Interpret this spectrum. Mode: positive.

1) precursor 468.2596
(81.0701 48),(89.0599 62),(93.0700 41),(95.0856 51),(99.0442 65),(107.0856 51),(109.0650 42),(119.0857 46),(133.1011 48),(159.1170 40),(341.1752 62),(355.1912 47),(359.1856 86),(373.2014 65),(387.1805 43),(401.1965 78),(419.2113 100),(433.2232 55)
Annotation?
Likely formula C24H34O8 ([M+NH4]+, ion C24H38NO8+). (p = 0.98). RT 9.5 min.
Peaks: 81.0701 C6H9+; 89.0599 C4H9O2+; 93.0700 C7H9+; 95.0856 C7H11+; 99.0442 C5H7O2+; 107.0856 C8H11+; 109.0650 C7H9O+; 119.0857 C9H11+; 133.1011 C10H13+; 159.1170 C12H15+; 341.1752 C21H25O4+; 355.1912 C22H27O4+; 359.1856 C21H27O5+; 373.2014 C22H29O5+ loss of C2H9NO3; 387.1805 C22H27O6+ loss of C2H11NO2; 401.1965 C23H29O6+ loss of CH9NO2; 433.2232 C24H33O7+ loss of H2O + NH3

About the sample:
Source given for the study: environmental samples
Mass spectrometer: Q Exactive
Study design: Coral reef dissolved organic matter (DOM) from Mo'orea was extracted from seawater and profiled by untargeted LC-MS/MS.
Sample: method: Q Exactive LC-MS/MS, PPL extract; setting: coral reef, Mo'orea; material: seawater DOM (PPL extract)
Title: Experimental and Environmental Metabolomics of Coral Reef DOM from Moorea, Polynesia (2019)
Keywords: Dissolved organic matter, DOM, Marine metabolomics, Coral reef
